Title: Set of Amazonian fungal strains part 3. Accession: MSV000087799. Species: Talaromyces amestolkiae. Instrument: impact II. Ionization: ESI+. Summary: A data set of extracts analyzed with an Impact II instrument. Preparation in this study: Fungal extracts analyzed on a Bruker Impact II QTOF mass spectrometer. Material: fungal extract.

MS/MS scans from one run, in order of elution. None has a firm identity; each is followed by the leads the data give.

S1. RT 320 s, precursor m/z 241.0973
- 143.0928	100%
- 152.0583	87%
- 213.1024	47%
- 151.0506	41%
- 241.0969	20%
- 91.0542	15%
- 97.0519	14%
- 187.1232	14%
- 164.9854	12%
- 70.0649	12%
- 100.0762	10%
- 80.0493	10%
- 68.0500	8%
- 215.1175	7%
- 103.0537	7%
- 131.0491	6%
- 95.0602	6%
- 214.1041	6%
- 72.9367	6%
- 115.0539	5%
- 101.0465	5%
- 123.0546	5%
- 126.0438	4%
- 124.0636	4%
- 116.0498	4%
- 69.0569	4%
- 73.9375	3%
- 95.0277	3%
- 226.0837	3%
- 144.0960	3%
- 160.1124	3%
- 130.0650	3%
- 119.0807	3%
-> Neutral losses: CO to 213.1024. By mass alone: 115.0539 C9H7+, 103.0537 C8H7+, 100.0762 C5H10NO+, 95.0602 C5H7N2+, 91.0542 C7H7+, 80.0493 C5H6N+, 70.0649 C4H8N+, 68.0500 C4H6N+.

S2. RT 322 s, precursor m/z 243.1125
- 100.0758	100% "C5H10NO+"
- 152.0580	86% "C7H8N2O2+•"
- 143.0924	80%
- 151.0504	38% "C7H7N2O2+ (loss of C7H8)"
- 70.0653	22% "C4H8N+"
- 154.0705	18%
- 213.1022	18% "C13H13N2O+ (loss of CH2O)"
- 243.1133	16% "C14H15N2O2+ precursor"
- 210.0542	15%
- 228.0661	15%
- 120.0803	12% "C8H10N+"
- 103.0552	11% "C8H7+"
- 215.1168	10%
- 91.0539	9% "C7H7+"
- 80.0500	9% "C5H6N+"
- 187.1233	8% "C12H15N2+ (loss of C2O2)"
- 153.0618	8%
- 139.0545	7% "C11H7+"
- 96.0444	6% "C5H6NO+"
- 101.0788	6%
- 160.1109	6%
- 166.0669	5%
- 95.0599	5% "C5H7N2+"
- 131.0493	5% "C9H7O+"
- 123.0554	5% "C6H7N2O+"
- 72.0439	5% "C3H6NO+"
- 97.0514	4%
- 182.0605	4% "C12H8NO+ (loss of C2H7NO)"
- 144.0961	4%
- 127.0530	4%
- 115.0539	4%
- 128.0503	4%
- 241.0973	3%
- 98.0609	3%
- 68.0491	3%
-> C14H15N2O2+; most likely C14H14N2O2 as [M+H]+. No structure assigned. Confidence 0.81.
Chance of each structure for C14H14N2O2 [M+H]+: cyclo(6,7-en-Pro-Phe), O=C1NC(Cc2ccccc2)C(=O)N2CCC=C12 0.21 | not listed 0.79

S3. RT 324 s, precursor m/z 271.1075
- 271.1067	100% "C15H15N2O3+ precursor"
- 243.1139	98% "C14H15N2O2+ (loss of CO)"
- 256.0963	98%
- 115.0534	90% "C9H7+"
- 229.0977	77% "C13H13N2O2+ (loss of C2H2O)"
- 91.0542	75% "C7H7+"
- 116.0503	64% "C8H6N+"
- 79.0544	45% "C6H7+"
- 103.0543	44% "C8H7+"
- 132.0798	41%
- 144.0831	34%
- 106.0303	33%
- 123.0783	33%
- 183.0666	30%
- 130.0649	29% "C9H8N+"
- 200.0709	27% "C12H10NO2+ (loss of C3H5NO)"
- 84.9598	24%
- 145.0644	24% "C10H9O+"
- 174.0906	23% "C11H12NO+ (loss of C4H3NO2)"
- 126.0467	21% "C10H6+•"
- 119.0851	21% "C9H11+"
- 110.0717	20%
- 88.9078	20%
- 128.0623	19% "C10H8+•"
- 86.0985	19%
- 116.0703	18% "C5H10NO2+"
- 149.0950	18%
- 128.1071	18%
- 165.0793	18% "C9H11NO2+•"
- 129.0692	17% "C10H9+"
- 135.1161	17%
- 118.0546	17%
- 201.1054	17%
- 217.0980	17% "C12H13N2O2+ (loss of C3H2O)"
- 182.0642	17%
- 84.0802	16% "C5H10N+"
-> C15H15N2O3+; most likely C15H14N2O3 as [M+H]+. No structure assigned. Confidence 0.77.

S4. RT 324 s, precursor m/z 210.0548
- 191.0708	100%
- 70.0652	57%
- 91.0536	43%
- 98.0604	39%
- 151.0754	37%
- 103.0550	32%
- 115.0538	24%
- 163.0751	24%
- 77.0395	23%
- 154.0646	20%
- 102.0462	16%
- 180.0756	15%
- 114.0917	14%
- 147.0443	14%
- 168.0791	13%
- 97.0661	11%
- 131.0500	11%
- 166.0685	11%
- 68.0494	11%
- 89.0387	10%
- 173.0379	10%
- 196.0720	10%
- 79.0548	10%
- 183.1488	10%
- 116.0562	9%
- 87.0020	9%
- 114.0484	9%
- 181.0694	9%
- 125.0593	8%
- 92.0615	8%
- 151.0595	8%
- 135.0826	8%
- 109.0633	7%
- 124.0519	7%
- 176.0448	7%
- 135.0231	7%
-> Best ion formula, uncertain: C13H8NO2+. Possibly formed in the source.

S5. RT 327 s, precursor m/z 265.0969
- 265.0975	100% "C16H13N2O2+ precursor"
- 206.0837	47% "C14H10N2+•"
- 219.0917	24% "C15H11N2+ (loss of CH2O2)"
- 140.0504	24% "C10H6N+"
- 165.0748	23%
- 205.0773	23%
- 222.0397	15%
- 167.0609	15% "C11H7N2+ (loss of C5H6O2)"
- 263.0821	15%
- 218.0843	12% "C15H10N2+•"
- 247.0856	10% "C16H11N2O+ (loss of H2O)"
- 207.0882	10%
- 204.0289	8%
- 115.0540	7% "C9H7+"
- 216.0700	7%
- 217.0768	6% "C15H9N2+ (loss of CH4O2)"
- 84.0810	5%
- 220.0931	5%
- 91.0525	4%
- 168.0638	4%
- 72.0810	4%
- 235.0863	4% "C15H11N2O+ (loss of CH2O)"
- 136.0396	4% "C7H6NO2+"
- 228.1030	4%
- 152.0606	4%
- 126.0493	4%
- 149.0247	4%
- 120.0452	4% "C7H6NO+"
- 107.0504	3%
- 137.0249	3%
- 220.0609	3%
- 185.0742	3%
- 121.0279	3% "C7H5O2+"
- 246.0803	3%
- 68.9959	3%
- 189.0559	3%
-> Best ion formula, uncertain: C16H13N2O2+. The call may need more than this one scan. Confidence 0.73.
Chance of each structure for C16H12N2O2 [M+H]+: Perlolyrine, OCc1ccc(-c2nccc3c2[nH]c2ccccc23)o1 0.25 | [2-(9H-pyrido[3,4-b]indol-1-yl)furan-3-yl]methanol, OCc1ccoc1-c1nccc2c1[nH]c1ccccc12 0.17 | OCc1ccc(-c2nccc3[nH]c4ccccc4c23)o1 0.05 | not listed 0.53

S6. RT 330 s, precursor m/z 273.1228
- 107.0493	100% "C7H7O+"
- 148.0758	22% "C9H10NO+"
- 245.1287	21% "C14H17N2O2+ (loss of CO)"
- 273.1237	18% "C15H17N2O3+ precursor"
- 256.0970	16% "C15H14NO3+ (loss of NH3)"
- 115.0547	10% "C9H7+"
- 91.0542	10% "C7H7+"
- 256.0610	8%
- 108.0532	8%
- 212.0711	8% "C13H10NO2+ (loss of C2H7NO)"
- 106.0280	7% "C6H4NO+"
- 77.0393	6% "C6H5+"
- 116.0693	6%
- 137.0231	5% "C7H5O3+"
- 154.0659	5% "C11H8N+"
- 139.0870	5% "C7H11N2O+"
- 70.0653	5% "C4H8N+"
- 103.0539	5% "C8H7+"
- 129.0692	4% "C10H9+"
- 246.1348	4%
- 257.1001	4%
- 117.0699	4%
- 211.0640	3%
- 230.0825	3%
- 258.0435	3%
-> C15H17N2O3+; most likely C15H16N2O3 as [M+H]+. No structure assigned. This scan alone may not settle the call. Confidence 0.80.
Chance of each structure for C15H16N2O3 [M+H]+: Pestalamide C, NC(=O)c1cn(CCO)c(Cc2ccccc2)cc1=O 0.31 | not listed 0.69

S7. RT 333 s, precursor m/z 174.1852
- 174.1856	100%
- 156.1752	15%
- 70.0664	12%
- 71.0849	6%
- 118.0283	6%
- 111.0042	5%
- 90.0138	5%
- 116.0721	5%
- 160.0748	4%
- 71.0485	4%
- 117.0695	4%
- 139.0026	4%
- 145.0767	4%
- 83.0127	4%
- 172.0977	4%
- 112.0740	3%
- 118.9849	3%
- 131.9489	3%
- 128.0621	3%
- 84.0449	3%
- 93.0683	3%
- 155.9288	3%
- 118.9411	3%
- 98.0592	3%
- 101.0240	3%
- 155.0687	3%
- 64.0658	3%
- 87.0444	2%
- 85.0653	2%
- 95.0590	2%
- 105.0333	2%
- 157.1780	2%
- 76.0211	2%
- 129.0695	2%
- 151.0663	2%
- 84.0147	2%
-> Best ion formula, uncertain: C10H24NO+.

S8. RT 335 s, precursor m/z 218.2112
- 218.2114	100% "C12H28NO2+ precursor"
- 88.0758	15% "C4H10NO+"
- 106.0863	12% "C4H12NO2+"
- 200.2010	9% "C12H26NO+ (loss of H2O)"
- 70.0654	6% "C4H8N+"
- 102.0911	3% "C5H12NO+"
- 201.2056	2%
- 174.1857	2% "C10H24NO+ (loss of C2H4O)"
- 71.0858	2% "C5H11+"
- 89.0786	1%
- 156.1756	1% "C10H22N+ (loss of C2H6O2)"
- 86.0599	1%
- 91.0541	1%
-> Tentatively 2-[2-hydroxyethyl(octyl)amino]ethanol, CCCCCCCCN(CCO)CCO (C12H27NO2, [M+H]+). Likely class: Organonitrogen compounds. Confidence 0.58.
Chance of each structure: 2-[2-hydroxyethyl(octyl)amino]ethanol, CCCCCCCCN(CCO)CCO as [M+H]+ 0.58 | Dodecanoic acid, CCCCCCCCCCCC(=O)O as [M+NH4]+ 0.07 | not listed 0.35
